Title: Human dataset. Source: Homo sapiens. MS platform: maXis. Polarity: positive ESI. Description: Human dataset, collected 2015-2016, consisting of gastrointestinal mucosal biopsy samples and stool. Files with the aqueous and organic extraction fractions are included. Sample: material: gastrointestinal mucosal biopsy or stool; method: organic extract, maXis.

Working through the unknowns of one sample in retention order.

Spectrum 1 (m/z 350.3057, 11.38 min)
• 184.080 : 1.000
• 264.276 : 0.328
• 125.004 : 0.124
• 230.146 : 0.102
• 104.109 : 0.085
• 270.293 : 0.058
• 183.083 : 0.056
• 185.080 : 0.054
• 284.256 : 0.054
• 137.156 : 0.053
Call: Ion formula probably C22H40NO2+. Some main peaks are unassigned, so the spectrum may be mixed.

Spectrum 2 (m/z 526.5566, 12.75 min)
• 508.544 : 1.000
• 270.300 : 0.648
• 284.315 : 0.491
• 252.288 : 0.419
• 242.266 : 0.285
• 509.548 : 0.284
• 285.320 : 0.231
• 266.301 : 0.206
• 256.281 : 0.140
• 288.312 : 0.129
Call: Mass differences fit H2O to 508.544.

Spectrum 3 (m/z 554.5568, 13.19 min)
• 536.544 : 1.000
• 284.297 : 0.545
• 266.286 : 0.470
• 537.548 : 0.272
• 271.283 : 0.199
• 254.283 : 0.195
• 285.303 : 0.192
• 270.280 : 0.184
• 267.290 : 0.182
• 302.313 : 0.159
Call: Mass differences fit H2O to 536.544.

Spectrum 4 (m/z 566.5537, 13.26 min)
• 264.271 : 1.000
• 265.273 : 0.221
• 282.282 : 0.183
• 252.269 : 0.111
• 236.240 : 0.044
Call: Ion formula probably C36H72NO3+. A better scan would help confirm this.
